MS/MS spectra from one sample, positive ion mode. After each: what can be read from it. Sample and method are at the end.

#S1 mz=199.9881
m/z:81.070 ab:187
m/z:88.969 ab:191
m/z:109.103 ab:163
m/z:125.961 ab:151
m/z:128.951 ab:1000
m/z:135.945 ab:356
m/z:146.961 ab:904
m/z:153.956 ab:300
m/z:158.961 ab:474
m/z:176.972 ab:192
Reads as inorganic or metal-containing ion. Elutes at 4.3 min.

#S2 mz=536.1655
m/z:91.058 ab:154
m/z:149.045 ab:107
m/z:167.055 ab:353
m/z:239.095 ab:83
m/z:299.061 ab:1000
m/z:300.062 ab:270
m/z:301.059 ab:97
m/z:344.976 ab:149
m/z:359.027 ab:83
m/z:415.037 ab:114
Reads as siloxane background ion. Elutes at 4.3 min.

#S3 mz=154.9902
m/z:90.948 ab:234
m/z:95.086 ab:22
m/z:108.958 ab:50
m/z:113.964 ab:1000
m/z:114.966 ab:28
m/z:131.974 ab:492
Reads as inorganic or metal-containing ion. Elutes at 4.3 min.

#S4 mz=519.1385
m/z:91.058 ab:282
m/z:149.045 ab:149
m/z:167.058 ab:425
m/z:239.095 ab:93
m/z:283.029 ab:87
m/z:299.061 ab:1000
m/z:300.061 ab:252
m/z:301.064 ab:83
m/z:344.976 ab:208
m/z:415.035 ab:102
Reads as siloxane background ion. Elutes at 4.3 min.

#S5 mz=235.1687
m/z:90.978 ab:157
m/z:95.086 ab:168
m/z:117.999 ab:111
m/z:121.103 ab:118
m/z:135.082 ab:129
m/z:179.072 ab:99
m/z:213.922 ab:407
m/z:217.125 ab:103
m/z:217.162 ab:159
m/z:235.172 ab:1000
Low-mass fragments fit 95.086 C7H11+. Formula: undetermined. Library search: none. Elutes at 4.3 min.

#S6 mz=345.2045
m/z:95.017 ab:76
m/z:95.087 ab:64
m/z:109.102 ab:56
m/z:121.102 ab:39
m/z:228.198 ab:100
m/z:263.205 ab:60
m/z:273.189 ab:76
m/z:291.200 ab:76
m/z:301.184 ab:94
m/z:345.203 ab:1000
Tentative composition C19H30NaO4+. This ion alone may not settle the call. Elutes at 4.3 min.

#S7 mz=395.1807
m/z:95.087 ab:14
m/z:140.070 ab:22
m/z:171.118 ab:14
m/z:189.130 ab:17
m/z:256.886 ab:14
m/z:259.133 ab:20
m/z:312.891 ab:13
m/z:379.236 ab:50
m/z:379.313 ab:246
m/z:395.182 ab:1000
Low-mass fragments fit 171.118 C13H15+. Formula: undetermined. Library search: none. Elutes at 4.3 min.

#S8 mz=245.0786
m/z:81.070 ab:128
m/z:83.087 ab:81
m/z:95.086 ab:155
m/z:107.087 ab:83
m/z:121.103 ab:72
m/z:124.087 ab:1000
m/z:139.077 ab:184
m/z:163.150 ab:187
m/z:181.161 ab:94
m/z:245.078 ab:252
Ion formula C12H14NaO4+; adduct and structure open. This ion alone may not settle the call. Elutes at 4.3 min.

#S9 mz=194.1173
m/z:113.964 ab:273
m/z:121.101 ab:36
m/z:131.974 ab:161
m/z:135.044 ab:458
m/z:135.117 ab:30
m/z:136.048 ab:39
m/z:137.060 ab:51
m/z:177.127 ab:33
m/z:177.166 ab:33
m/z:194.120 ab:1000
Precursor loses C3H9N to 135.044. Low-mass fragments fit 135.117 C10H15+, 121.101 C9H13+. Formula: undetermined. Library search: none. Elutes at 4.3 min.

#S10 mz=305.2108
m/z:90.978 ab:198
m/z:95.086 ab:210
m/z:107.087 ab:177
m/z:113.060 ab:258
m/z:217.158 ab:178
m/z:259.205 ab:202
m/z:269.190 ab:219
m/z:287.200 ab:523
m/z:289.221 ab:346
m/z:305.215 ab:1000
Precursor loses 2 H2O to 269.190. Low-mass fragments fit 113.060 C6H9O2+, 95.086 C7H11+. Formula: undetermined. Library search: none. Elutes at 4.4 min.

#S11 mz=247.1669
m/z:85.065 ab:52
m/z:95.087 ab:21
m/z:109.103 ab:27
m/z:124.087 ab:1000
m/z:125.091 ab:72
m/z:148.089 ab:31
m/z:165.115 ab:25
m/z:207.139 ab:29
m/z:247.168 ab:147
Tentative composition C12H19N6+. This ion alone may not settle the call. Elutes at 4.4 min.

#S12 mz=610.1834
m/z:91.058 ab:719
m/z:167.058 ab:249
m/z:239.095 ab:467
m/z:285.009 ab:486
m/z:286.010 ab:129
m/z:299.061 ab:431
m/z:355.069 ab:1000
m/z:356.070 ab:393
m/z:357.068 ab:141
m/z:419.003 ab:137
Reads as siloxane background ion. Elutes at 4.4 min.

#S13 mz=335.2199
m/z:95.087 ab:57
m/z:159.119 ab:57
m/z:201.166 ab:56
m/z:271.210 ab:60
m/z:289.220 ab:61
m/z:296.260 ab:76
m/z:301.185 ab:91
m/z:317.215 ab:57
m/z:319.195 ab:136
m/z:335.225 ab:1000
Formula: undetermined. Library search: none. Elutes at 4.4 min.

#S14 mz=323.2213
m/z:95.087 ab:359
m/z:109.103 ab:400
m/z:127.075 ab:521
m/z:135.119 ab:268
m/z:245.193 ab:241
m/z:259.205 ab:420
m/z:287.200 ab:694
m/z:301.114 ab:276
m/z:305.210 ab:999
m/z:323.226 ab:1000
Precursor loses H2O to 305.210, 2 H2O to 287.200, CH2O2 + H2O to 259.205. Tentative formulas, best first: C19H31O4+ (score 0.88, explains 34%). If right, neutral C19H30O4, [M+H]+. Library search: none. Elutes at 4.4 min.

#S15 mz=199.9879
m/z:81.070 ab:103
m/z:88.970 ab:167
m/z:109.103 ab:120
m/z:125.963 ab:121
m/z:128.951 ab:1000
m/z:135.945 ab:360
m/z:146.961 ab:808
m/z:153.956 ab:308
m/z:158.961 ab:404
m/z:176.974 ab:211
Reads as inorganic or metal-containing ion. Elutes at 4.4 min.

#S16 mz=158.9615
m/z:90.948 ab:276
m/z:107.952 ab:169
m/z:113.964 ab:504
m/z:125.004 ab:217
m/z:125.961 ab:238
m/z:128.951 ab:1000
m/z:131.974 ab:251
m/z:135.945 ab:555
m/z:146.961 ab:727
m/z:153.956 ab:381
Reads as inorganic or metal-containing ion. Elutes at 4.4 min.

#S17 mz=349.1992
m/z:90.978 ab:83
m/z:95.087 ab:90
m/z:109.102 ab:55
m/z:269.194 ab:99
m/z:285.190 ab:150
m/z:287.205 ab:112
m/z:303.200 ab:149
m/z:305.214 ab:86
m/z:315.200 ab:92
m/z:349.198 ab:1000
Formula: undetermined. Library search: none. Elutes at 4.4 min.

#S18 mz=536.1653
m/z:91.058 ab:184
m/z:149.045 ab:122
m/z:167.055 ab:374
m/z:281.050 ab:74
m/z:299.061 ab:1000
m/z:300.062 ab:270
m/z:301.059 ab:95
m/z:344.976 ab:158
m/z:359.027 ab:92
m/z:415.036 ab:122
Reads as siloxane background ion. Elutes at 4.4 min.

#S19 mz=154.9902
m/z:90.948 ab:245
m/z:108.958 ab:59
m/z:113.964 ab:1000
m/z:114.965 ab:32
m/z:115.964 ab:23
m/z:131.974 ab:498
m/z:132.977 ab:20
Reads as inorganic or metal-containing ion. Elutes at 4.4 min.

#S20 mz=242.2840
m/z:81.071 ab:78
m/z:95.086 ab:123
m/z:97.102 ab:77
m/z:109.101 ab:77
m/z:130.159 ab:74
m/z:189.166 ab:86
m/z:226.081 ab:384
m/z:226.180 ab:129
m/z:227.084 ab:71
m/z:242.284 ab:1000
Tentative composition C16H36N+. A better scan would help confirm this. Elutes at 4.4 min.

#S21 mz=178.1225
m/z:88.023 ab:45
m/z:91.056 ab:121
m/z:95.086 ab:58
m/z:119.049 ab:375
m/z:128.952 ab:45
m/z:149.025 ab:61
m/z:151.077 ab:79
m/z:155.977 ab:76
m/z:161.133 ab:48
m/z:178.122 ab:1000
Precursor loses C3H9N to 119.049. Ion formula C11H16NO+; adduct and structure open. A better scan would help confirm this. Elutes at 4.4 min.

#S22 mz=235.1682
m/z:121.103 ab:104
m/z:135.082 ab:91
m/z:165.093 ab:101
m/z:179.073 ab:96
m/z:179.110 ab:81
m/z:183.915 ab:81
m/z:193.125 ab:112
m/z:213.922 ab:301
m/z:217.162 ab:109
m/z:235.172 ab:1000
Formula: undetermined. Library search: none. Elutes at 4.4 min.

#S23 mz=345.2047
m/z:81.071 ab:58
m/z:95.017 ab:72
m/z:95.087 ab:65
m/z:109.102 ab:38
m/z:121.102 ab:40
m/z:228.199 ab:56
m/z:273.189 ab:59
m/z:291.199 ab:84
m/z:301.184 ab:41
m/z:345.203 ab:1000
Formula: undetermined. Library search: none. Elutes at 4.4 min.

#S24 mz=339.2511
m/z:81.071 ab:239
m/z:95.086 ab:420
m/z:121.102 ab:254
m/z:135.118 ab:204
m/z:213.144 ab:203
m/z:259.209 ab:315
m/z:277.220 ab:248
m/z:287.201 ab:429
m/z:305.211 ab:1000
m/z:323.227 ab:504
Low-mass fragments fit 95.086 C7H11+. Formula: undetermined. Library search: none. Elutes at 4.4 min.

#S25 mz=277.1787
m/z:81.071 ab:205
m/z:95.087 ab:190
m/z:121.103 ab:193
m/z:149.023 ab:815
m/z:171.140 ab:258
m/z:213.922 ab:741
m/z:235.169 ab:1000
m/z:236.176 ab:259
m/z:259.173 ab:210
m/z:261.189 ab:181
Precursor loses C2H2O to 235.169. Formula: undetermined. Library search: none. Elutes at 4.4 min.

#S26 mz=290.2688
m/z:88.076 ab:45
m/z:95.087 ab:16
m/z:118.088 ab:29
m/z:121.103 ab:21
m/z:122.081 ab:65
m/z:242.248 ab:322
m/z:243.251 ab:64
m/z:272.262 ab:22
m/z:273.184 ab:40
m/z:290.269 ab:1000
Tentative composition C16H36NO3+. This ion alone may not settle the call. Elutes at 4.5 min.

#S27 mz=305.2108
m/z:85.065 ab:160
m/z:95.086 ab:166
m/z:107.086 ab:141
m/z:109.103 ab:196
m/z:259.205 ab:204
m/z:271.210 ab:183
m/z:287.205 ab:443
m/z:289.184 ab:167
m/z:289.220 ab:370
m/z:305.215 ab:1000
Precursor loses CH2O2 to 259.205. Low-mass fragments fit 107.086 C8H11+, 95.086 C7H11+, 85.065 C5H9O+. Formula: undetermined. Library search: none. Elutes at 4.5 min.

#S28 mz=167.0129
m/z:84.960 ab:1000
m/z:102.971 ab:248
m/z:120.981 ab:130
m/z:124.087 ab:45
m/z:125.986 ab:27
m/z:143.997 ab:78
Reads as inorganic or metal-containing ion. Elutes at 4.5 min.

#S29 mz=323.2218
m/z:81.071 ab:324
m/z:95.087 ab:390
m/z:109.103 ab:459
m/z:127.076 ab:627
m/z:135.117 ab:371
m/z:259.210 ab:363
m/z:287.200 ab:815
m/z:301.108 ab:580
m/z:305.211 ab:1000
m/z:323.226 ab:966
Tentative formulas, best first: C19H31O4+ (score 0.78, explains 35%). If right, neutral C19H30O4, [M+H]+. Under C19H31O4+: assigned ions: 305.211 C19H29O3+, 287.200 C19H27O2+, 135.117 C10H15+, 127.076 C7H11O2+. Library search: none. Elutes at 4.5 min.

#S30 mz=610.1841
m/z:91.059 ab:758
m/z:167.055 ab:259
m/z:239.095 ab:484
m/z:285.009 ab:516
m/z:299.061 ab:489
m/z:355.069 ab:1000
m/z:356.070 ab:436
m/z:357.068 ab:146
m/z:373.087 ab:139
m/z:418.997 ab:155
Reads as siloxane background ion. Elutes at 4.5 min.

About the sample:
Acquired on: Q Exactive
Run type: blank
Study: MS Human Habitat Group 4
